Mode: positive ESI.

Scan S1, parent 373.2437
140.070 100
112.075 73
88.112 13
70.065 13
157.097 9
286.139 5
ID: Candidate ion formulas, none certain: C17H33N4O5+ (score 0.80, explains 94%). Top candidate: [M+H]+ of C17H32N4O5. By mass alone: 157.097 C7H13N2O2+, 140.070 C7H10NO2+, 112.075 C6H10NO+, 88.112 C5H14N+, 70.065 C4H8N+. tR 114 s.

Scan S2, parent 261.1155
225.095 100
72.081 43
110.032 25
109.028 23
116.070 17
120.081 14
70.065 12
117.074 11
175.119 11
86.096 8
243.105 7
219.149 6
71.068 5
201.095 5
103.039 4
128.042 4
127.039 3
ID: Composition C11H18NO6+; not identified further. What was isolated is the M+1 isotope of that ion. tR 190 s.

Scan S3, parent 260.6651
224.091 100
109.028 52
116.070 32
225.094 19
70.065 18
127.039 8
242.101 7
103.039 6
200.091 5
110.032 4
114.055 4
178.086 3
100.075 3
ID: Not annotated. tR 191 s.

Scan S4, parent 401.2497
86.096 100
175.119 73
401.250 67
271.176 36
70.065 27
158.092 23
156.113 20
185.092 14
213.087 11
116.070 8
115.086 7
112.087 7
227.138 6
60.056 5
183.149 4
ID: Best ion formula, uncertain: C17H33N6O5+. Confidence 0.57. tR 192 s.

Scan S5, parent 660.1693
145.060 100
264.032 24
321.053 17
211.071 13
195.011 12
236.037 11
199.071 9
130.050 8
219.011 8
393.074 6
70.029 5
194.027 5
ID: Ion C26H34N3O15S+, likely [M+H]+ of C26H33N3O15S; structure open. Likely class: Carboxylic acids and derivatives. Confidence 0.90. tR 209 s.

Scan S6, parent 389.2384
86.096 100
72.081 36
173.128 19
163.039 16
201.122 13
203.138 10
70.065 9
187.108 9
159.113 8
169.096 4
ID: Ion C17H33N4O6+, likely [M+H]+ of C17H32N4O6; structure open. Likely class: Polypeptides. Confidence 0.87. tR 213 s.

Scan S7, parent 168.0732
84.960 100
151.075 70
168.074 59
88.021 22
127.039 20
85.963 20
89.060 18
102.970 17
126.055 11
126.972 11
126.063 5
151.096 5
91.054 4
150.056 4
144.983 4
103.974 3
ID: By mass alone: 89.060 C4H9O2+. Often a marker: 89.060 (polyethylene glycol unit); isomers are possible. tR 225 s.

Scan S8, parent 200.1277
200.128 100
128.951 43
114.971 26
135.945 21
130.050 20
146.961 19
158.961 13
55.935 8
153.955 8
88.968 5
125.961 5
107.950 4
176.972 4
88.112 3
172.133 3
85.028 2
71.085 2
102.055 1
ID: Best ion formula, uncertain: C10H18NO3+. Some main peaks are unassigned, so the spectrum may be mixed. tR 226 s.

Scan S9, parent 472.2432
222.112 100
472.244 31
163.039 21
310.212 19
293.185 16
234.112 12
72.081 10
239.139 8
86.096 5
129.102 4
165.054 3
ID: Tentatively O=C(C=Cc1ccc(O)c(O)c1)NCCCCNCCCNC(=O)CCc1ccc(O)c(O)c1 (C25H33N3O6, [M+H]+). Confidence 0.55. tR 246 s.
Possible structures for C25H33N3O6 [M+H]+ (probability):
- O=C(C=Cc1ccc(O)c(O)c1)NCCCCNCCCNC(=O)CCc1ccc(O)c(O)c1: 0.55
- something else: 0.45

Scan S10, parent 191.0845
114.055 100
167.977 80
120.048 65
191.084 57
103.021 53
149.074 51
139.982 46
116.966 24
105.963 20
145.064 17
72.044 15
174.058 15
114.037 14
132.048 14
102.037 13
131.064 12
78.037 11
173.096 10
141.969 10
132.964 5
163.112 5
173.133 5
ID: Ion C7H15N2O2S+, likely [M+H]+ of C7H14N2O2S; structure open. Likely class: Carboxylic acids and derivatives. Confidence 0.82. tR 256 s.
Possible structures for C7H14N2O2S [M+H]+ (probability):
- S-[2-(3-aminopropanoylamino)ethyl] ethanethioate, CC(=O)SCCNC(=O)CCN: 0.18
- CC(=O)NCCC(=O)SCCN (in silico): 0.03
- something else: 0.79

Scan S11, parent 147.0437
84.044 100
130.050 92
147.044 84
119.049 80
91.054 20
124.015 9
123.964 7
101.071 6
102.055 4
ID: Composition C9H7O2+; not identified further. Some main peaks are unassigned, so the spectrum may be mixed. tR 264 s.

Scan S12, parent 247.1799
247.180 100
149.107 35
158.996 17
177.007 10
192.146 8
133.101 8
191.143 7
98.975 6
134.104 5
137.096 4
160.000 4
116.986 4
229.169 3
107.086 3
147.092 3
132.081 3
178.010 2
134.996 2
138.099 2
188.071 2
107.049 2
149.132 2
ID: Best ion formula, uncertain: C15H23N2O+. Confidence 0.55. tR 316 s.
Possible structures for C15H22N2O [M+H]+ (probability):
- CCCCCC(=O)N1CCCC1c1cccnc1: 0.34
- something else: 0.66

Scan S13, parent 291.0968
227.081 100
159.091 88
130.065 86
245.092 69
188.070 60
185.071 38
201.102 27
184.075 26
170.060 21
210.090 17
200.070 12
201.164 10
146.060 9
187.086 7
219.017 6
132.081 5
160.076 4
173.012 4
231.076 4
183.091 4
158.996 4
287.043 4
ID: Tentatively Malonyltryptophan, O=C(O)CC(=O)NC(Cc1c[nH]c2ccccc12)C(=O)O (C14H14N2O5, [M+H]+). Likely class: Carboxylic acids and derivatives. Confidence 0.67. tR 320 s.
Possible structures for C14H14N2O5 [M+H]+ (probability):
- Malonyltryptophan, O=C(O)CC(=O)NC(Cc1c[nH]c2ccccc12)C(=O)O: 0.67
- something else: 0.33

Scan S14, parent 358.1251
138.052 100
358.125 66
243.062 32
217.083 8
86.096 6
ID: Best ion formula, uncertain: C17H21NNaO6+. Confidence 0.50. tR 324 s.

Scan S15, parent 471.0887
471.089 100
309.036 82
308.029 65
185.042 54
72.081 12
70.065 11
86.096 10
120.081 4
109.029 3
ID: Neutral losses: C6H10O5 to 309.036. By mass alone: 120.081 C8H10N+, 86.096 C5H12N+, 72.081 C4H10N+, 70.065 C4H8N+. tR 329 s.

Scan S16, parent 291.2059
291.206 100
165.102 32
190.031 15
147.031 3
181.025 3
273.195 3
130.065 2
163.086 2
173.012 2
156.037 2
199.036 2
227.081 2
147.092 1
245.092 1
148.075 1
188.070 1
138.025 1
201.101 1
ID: Ion C17H27N2O2+, likely [M+H]+ of C17H26N2O2; structure open. Confidence 0.88. tR 345 s.

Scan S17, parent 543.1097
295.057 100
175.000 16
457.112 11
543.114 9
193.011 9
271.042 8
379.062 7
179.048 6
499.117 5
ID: [M+Na]+ of C24H24O13; a weak lead is O=C(O)CC(=O)OCC1OC(Oc2cc(O)c3c(c2)OC(c2ccc(O)cc2)CC3=O)C(O)C(O)C1O or something close to it. Likely class: Flavonoids. Confidence 0.51. tR 364 s.
Possible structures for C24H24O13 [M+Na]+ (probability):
- O=C(O)CC(=O)OCC1OC(Oc2cc(O)c3c(c2)OC(c2ccc(O)cc2)CC3=O)C(O)C(O)C1O: 0.38
- something else: 0.62

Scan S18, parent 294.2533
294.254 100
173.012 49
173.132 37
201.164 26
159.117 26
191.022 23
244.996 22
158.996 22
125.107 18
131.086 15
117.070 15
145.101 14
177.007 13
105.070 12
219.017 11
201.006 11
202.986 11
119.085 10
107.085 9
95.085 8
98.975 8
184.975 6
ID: By mass alone: 125.107 C7H13N2+, 119.085 C9H11+, 107.085 C8H11+, 105.070 C8H9+, 95.085 C7H11+. tR 429 s.

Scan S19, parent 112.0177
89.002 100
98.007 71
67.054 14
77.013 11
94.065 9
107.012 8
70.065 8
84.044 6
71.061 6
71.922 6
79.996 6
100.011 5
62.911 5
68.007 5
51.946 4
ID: Unassigned. tR 456 s.

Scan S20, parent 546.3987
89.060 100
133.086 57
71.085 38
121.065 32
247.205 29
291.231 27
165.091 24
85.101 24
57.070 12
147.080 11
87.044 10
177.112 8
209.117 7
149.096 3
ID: [M+NH4]+ of C29H52O8; a weak lead is CCCCCCCCCc1ccc(OCCOCCOCCOCCOCCOCCOCCO)cc1 or something close to it. Likely class: Benzene and substituted derivatives. Confidence 0.52. tR 664 s.
Possible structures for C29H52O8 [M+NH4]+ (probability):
- CCCCCCCCCc1ccc(OCCOCCOCCOCCOCCOCCOCCO)cc1: 0.11
- CCCCCCC(C)(C)c1ccc(OCCOCCOCCOCCOCCOCCOCCO)cc1: 0.11
- something else: 0.78

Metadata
Source: Nicotiana benthamiana
MS platform: Q Exactive
Preparation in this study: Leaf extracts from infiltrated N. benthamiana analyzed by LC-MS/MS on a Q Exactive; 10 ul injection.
Genotype: expressing PmSPS1, PmSPS2 and PmOMT4
Material: leaf
Treatment: cinnamic acid-d6 injection
Study: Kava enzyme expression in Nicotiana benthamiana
